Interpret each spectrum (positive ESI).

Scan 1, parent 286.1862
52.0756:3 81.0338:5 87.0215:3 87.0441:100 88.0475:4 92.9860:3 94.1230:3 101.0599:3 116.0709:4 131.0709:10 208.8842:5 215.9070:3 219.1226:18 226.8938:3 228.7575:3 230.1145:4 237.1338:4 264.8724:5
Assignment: Best ion formula, uncertain: C11H28NO7+. (p = 0.71). RT 80 s.
Candidates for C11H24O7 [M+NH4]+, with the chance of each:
  COC(O)COCCOCCOCCOCCO: 0.15
  not listed: 0.85

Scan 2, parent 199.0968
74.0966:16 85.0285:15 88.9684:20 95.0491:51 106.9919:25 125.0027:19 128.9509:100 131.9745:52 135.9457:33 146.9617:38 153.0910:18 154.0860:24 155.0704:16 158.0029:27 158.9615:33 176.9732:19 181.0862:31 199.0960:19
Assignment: Mass differences fit H2O to 181.0862, CH2O2 to 153.0910. Ion formula C10H15O4+; adduct and structure open. A better scan would help confirm this. Some main peaks are unassigned, so the spectrum may be mixed. RT 84 s.

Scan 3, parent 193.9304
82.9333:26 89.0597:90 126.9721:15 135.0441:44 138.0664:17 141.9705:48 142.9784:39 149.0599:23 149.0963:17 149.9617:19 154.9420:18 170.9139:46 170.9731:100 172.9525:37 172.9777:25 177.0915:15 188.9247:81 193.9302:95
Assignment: Likely inorganic or metal-containing ion. (p = 0.80). RT 81 s.

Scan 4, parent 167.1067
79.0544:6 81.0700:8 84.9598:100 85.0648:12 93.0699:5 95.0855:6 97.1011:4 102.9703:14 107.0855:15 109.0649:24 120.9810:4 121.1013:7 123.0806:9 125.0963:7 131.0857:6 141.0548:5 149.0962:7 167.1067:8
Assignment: Mass differences fit C2H4O2 to 107.0855. C10H15O2+; most likely C10H14O2 as [M+H]+. No structure assigned. Some main peaks are unassigned, so the spectrum may be mixed. RT 90 s.

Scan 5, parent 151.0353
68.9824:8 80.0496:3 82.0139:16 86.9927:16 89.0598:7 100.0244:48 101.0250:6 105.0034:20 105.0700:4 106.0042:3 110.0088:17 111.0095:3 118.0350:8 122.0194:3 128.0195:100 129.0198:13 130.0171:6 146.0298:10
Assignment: Probably not a sample metabolite as such: magnesium adduct ion, MgC5H7N2O2+. (p = 0.79). RT 91 s.

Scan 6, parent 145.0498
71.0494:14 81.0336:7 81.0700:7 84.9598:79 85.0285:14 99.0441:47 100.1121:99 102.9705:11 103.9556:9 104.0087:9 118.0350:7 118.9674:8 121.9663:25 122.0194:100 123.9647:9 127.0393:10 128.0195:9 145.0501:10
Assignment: Mass differences fit CH2O2 to 99.0441, C2H4O2 to 85.0285, C2H2O3 to 71.0494. Assigned ions: 99.0441 C5H7O2+, 85.0285 C4H5O2+, 71.0494 C4H7O+. Ion formula C6H9O4+; adduct and structure open. Some main peaks are unassigned, so the spectrum may be mixed. RT 86 s.

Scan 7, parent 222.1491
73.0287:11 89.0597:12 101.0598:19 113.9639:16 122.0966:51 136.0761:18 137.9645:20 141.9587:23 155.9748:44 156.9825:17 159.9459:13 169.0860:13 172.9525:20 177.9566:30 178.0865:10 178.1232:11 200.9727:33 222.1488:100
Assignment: Peaks explained: 178.1232 C11H16NO+, 178.0865 C10H12NO2+, 136.0761 C8H10NO+, 122.0966 C8H12N+, 101.0598 C5H9O2+, 73.0287 C3H5O2+. Ion formula C13H20NO2+; adduct and structure open. RT 75 s.

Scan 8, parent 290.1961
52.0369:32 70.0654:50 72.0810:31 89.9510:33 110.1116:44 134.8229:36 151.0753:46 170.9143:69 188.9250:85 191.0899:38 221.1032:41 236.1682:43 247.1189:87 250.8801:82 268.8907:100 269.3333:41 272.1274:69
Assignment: Best ion formula, uncertain: C14H28NO5+. A better scan would help confirm this. RT 83 s.

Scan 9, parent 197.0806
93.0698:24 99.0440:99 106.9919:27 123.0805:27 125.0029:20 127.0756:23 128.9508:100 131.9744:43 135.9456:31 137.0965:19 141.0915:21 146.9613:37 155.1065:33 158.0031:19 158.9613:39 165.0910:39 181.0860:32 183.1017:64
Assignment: Mass differences fit C2H2O3 to 123.0805. Ion formula C10H13O4+; adduct and structure open. A better scan would help confirm this. Some main peaks are unassigned, so the spectrum may be mixed. RT 98 s.

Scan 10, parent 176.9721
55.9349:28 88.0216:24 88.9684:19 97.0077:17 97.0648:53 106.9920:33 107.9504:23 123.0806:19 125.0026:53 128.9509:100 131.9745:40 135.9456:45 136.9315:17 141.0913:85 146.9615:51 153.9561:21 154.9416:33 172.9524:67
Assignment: Likely inorganic or metal-containing ion. (p = 0.80). RT 77 s.

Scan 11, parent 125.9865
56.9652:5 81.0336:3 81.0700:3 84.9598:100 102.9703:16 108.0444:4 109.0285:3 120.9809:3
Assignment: Probably not a sample metabolite as such: calcium adduct ion, CaC3H4NO2+. (p = 0.65). RT 94 s.

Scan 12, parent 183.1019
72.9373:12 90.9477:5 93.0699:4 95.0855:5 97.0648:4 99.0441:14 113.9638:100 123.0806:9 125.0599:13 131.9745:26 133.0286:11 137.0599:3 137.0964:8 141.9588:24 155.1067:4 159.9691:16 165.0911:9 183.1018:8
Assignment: Ion formula C10H15O3+; adduct and structure open. May be an in-source fragment. Some main peaks are unassigned, so the spectrum may be mixed. RT 91 s.

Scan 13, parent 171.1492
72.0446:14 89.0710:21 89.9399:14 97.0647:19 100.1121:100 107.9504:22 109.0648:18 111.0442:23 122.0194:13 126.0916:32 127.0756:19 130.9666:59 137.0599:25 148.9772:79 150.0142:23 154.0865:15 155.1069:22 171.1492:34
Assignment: Mass differences fit C2H7N to 126.0916. Fragment formulas: 126.0916 C7H12NO+, 100.1121 C6H14N+, 97.0647 C6H9O+, 89.0710 C3H9N2O+, 72.0446 C3H6NO+. Best ion formula, uncertain: C9H19N2O+. Some main peaks are unassigned, so the spectrum may be mixed. RT 93 s.

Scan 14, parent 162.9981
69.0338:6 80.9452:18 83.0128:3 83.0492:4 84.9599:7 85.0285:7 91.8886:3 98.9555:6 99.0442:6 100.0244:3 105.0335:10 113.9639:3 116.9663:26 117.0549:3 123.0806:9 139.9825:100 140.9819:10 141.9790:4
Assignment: Likely inorganic or metal-containing ion. (p = 0.80). RT 77 s.

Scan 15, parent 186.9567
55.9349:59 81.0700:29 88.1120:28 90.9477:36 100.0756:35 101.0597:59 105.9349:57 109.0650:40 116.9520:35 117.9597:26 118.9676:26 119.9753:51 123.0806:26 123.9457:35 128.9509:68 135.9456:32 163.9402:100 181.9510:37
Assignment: Probably not a sample metabolite as such: iron adduct ion, FeC4H5NO4+. (p = 0.88). RT 84 s.

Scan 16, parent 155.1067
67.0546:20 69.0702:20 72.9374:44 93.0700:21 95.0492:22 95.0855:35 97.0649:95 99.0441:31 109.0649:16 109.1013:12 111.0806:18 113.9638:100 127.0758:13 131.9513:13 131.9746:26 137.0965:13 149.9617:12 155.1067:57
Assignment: Mass differences fit C2H4 to 127.0758, C2H6O to 109.0649, C4H8 to 99.0441, C2H4O2 to 95.0855. Main product ions: 97.0649 C6H9O+, 95.0855 C7H11+. C9H15O2+; most likely C9H14O2 as [M+H]+. No structure assigned. (p = 0.97). RT 78 s.

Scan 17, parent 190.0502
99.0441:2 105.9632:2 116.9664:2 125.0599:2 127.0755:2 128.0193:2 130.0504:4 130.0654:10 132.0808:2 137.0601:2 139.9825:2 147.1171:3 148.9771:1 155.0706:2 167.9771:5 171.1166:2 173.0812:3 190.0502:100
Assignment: Ion formula C10H8NO3+; adduct and structure open. A better scan would help confirm this. RT 74 s.

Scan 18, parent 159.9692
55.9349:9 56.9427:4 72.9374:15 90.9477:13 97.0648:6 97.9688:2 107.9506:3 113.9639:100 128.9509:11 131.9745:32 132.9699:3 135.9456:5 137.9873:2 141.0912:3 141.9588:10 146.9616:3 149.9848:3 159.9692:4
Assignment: Likely inorganic or metal-containing ion. (p = 0.80). RT 78 s.

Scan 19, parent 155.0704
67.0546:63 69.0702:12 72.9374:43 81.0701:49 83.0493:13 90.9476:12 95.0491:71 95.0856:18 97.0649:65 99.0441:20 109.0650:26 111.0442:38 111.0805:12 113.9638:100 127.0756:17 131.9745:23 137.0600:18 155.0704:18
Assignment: Mass differences fit H2O to 137.0600, CH2O2 to 109.0650, C2H4O2 to 95.0491, C2H2O3 to 81.0701. Fragment formulas: 111.0442 C6H7O2+, 109.0650 C7H9O+, 97.0649 C6H9O+, 95.0491 C6H7O+, 81.0701 C6H9+, 67.0546 C5H7+. Ion formula C8H11O3+; adduct and structure open. (p = 0.96). RT 82 s.

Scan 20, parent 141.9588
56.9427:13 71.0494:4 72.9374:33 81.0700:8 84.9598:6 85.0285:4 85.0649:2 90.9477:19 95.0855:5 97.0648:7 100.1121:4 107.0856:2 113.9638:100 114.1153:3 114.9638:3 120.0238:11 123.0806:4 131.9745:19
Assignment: Likely inorganic or metal-containing ion. (p = 0.80). RT 85 s.

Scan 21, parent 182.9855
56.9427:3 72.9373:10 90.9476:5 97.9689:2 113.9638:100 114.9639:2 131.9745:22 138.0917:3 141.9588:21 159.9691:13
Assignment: Likely inorganic or metal-containing ion. (p = 0.80). RT 76 s.

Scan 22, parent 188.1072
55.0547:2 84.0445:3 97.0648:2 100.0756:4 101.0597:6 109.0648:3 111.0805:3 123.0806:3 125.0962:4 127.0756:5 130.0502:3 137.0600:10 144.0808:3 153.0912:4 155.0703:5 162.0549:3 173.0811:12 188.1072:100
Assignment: Best ion formula, uncertain: C12H14NO+. A better scan would help confirm this. RT 92 s.

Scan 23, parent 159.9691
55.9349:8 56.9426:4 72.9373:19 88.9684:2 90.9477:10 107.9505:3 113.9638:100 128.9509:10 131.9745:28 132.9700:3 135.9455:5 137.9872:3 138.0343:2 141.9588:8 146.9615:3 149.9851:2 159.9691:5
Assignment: Likely inorganic or metal-containing ion. (p = 0.80). RT 99 s.

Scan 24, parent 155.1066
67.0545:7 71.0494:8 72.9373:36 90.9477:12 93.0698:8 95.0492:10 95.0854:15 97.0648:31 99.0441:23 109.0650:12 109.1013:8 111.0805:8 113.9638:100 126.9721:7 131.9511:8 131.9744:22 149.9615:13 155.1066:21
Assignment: Mass differences fit C2H6O to 109.0650, C4H8 to 99.0441, C2H4O2 to 95.0854. Main product ions: 109.0650 C7H9O+, 99.0441 C5H7O2+, 97.0648 C6H9O+, 95.0854 C7H11+. C9H15O2+; most likely C9H14O2 as [M+H]+. No structure assigned. Some main peaks are unassigned, so the spectrum may be mixed. RT 99 s.

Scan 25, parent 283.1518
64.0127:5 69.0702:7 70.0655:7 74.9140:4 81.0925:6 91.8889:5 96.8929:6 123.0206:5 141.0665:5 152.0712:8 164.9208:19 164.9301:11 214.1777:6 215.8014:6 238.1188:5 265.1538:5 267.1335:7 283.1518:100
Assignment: Fragments with one fitting formula: 70.0655 C4H8N+, 69.0702 C5H9+. RT 84 s.
